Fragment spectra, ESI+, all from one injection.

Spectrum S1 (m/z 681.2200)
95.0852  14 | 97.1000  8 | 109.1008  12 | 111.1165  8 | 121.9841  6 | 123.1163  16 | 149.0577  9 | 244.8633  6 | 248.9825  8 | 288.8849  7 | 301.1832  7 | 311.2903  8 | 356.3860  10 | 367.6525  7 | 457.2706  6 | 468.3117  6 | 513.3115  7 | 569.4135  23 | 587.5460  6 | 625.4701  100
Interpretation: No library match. No formula scored well. Fragments with one fitting formula: 123.1163 C9H15+, 111.1165 C8H15+, 109.1008 C8H13+, 97.1000 C7H13+, 95.0852 C7H11+. It comes off at 3894 s.

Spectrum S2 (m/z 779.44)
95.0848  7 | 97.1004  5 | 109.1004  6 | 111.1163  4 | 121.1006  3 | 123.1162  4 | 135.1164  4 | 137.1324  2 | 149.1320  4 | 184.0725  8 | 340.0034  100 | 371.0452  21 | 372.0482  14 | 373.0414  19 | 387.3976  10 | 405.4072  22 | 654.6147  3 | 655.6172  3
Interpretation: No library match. No formula scored well. Fragments with one fitting formula: 109.1004 C8H13+, 97.1004 C7H13+, 95.0848 C7H11+. It comes off at 3922 s.

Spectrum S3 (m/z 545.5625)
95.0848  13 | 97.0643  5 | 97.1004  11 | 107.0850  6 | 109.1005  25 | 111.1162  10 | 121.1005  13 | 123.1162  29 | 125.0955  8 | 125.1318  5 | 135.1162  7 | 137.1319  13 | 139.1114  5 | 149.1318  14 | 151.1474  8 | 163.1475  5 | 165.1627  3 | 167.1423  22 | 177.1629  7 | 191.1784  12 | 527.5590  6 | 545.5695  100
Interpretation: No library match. No formula scored well. Fragments with one fitting formula: 165.1627 C12H21+, 163.1475 C12H19+, 151.1474 C11H19+, 149.1318 C11H17+, 139.1114 C9H15O+, 137.1319 C10H17+, 135.1162 C10H15+, 125.1318 C9H17+, 123.1162 C9H15+, 121.1005 C9H13+, 111.1162 C8H15+, 109.1005 C8H13+, 107.0850 C8H11+, 97.1004 C7H13+, 95.0848 C7H11+. It comes off at 3925 s.

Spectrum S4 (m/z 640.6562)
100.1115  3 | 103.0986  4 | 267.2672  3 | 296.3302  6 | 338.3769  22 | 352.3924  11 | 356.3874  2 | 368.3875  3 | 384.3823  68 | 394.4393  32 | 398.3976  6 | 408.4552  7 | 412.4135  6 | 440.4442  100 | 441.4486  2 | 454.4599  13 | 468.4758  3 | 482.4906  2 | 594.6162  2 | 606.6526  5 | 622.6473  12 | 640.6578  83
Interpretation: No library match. No formula scored well. It comes off at 3920 s.

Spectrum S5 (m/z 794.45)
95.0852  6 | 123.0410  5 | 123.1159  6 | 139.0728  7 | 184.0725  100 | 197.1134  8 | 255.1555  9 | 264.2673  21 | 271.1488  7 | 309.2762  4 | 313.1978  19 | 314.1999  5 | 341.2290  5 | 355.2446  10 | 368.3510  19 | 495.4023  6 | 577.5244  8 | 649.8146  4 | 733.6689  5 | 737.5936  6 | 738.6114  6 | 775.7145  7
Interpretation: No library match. No formula scored well. Fragments with one fitting formula: 123.1159 C9H15+, 95.0852 C7H11+. It comes off at 3901 s.

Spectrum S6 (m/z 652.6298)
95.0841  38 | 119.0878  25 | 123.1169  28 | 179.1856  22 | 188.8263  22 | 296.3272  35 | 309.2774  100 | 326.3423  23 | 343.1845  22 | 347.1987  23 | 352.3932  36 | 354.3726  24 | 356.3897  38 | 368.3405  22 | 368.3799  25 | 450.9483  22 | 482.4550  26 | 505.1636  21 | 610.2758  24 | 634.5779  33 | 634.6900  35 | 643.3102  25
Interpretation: Likely inorganic or metal-containing ion. A better scan would help confirm this. It comes off at 3892 s.

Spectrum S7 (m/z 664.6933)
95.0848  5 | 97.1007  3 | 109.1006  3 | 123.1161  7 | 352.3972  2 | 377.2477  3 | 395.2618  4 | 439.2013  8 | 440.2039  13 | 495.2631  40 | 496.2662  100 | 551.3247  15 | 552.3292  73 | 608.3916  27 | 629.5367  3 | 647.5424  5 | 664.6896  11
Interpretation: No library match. No formula scored well. Fragments with one fitting formula: 123.1161 C9H15+, 95.0848 C7H11+. It comes off at 3892 s.

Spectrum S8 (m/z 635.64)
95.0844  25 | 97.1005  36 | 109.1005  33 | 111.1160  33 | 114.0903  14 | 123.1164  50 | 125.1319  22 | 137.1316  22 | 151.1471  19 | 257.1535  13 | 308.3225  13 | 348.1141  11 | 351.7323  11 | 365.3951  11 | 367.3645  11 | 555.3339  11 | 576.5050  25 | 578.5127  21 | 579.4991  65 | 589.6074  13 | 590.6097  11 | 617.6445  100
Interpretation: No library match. No formula scored well. Fragments with one fitting formula: 151.1471 C11H19+, 137.1316 C10H17+, 125.1319 C9H17+, 123.1164 C9H15+, 111.1160 C8H15+, 109.1005 C8H13+, 97.1005 C7H13+, 95.0844 C7H11+. It comes off at 3935 s.

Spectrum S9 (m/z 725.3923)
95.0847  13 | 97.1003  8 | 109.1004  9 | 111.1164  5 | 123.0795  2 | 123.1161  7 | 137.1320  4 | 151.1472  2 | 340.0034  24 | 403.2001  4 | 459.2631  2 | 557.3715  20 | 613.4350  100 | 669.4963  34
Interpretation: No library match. No formula scored well. Fragments with one fitting formula: 123.1161 C9H15+, 109.1004 C8H13+, 97.1003 C7H13+, 95.0847 C7H11+. It comes off at 3896 s.

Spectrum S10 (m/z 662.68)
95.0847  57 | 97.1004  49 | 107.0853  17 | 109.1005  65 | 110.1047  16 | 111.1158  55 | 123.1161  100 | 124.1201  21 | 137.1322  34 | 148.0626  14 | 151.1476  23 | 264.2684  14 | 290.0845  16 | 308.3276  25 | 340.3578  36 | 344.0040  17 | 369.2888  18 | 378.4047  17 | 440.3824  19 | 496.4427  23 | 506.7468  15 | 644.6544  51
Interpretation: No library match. No formula scored well. Fragments with one fitting formula: 151.1476 C11H19+, 137.1322 C10H17+, 123.1161 C9H15+, 111.1158 C8H15+, 109.1005 C8H13+, 107.0853 C8H11+, 97.1004 C7H13+, 95.0847 C7H11+. It comes off at 3927 s.

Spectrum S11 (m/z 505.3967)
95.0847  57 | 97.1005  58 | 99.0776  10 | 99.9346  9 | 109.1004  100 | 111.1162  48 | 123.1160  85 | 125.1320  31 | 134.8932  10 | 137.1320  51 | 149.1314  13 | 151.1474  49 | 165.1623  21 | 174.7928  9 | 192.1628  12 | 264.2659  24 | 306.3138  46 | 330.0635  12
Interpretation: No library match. No formula scored well. Fragments with one fitting formula: 165.1623 C12H21+, 151.1474 C11H19+, 149.1314 C11H17+, 137.1320 C10H17+, 125.1320 C9H17+, 123.1160 C9H15+, 111.1162 C8H15+, 109.1004 C8H13+, 97.1005 C7H13+, 95.0847 C7H11+. It comes off at 3937 s.

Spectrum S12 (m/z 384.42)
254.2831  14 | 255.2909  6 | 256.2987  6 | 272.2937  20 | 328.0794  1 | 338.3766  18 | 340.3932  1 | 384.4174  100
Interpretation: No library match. No formula scored well. It comes off at 3932 s.

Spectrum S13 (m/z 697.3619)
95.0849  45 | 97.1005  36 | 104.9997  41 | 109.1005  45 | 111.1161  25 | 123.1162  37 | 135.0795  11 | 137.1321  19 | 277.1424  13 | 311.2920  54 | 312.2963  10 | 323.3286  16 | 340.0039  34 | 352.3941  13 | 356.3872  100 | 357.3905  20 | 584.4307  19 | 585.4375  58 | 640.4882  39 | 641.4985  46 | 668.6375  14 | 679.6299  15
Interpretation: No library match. No formula scored well. Fragments with one fitting formula: 137.1321 C10H17+, 123.1162 C9H15+, 111.1161 C8H15+, 109.1005 C8H13+, 97.1005 C7H13+, 95.0849 C7H11+. It comes off at 3931 s.

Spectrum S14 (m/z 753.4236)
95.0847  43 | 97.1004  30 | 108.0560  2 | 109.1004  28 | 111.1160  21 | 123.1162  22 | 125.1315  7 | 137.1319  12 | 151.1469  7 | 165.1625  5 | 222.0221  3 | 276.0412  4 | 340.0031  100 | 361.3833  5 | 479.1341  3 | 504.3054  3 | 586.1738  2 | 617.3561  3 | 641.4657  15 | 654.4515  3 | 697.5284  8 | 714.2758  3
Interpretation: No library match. No formula scored well. Fragments with one fitting formula: 165.1625 C12H21+, 151.1469 C11H19+, 137.1319 C10H17+, 125.1315 C9H17+, 123.1162 C9H15+, 111.1160 C8H15+, 109.1004 C8H13+, 97.1004 C7H13+, 95.0847 C7H11+. It comes off at 3895 s.

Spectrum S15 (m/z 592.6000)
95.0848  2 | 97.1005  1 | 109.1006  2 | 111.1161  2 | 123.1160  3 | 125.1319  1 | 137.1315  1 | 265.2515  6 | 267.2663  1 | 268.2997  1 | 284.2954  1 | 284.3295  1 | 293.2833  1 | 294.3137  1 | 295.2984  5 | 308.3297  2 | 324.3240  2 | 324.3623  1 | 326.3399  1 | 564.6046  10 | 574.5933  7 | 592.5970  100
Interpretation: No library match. No formula scored well. Fragments with one fitting formula: 137.1315 C10H17+, 125.1319 C9H17+, 123.1160 C9H15+, 111.1161 C8H15+, 109.1006 C8H13+, 97.1005 C7H13+, 95.0848 C7H11+. It comes off at 3888 s.

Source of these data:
Source: Homo sapiens
Mass spectrometer: LTQ Orbitrap Velos
Preparation in this study: MPLEx chloroform/methanol extraction, lipid (organic) phase analysed by LC-MS/MS on LTQ Orbitrap Velos, HSS T3 column, positive mode.
Run details: extract: MPLEx chloroform phase (lipids); time: 48 h; method: lipidomics, positive mode, HSS T3 column, LTQ Orbitrap Velos; material: primary human microvascular endothelial cells; treatment: icMERS-CoV infection
Title: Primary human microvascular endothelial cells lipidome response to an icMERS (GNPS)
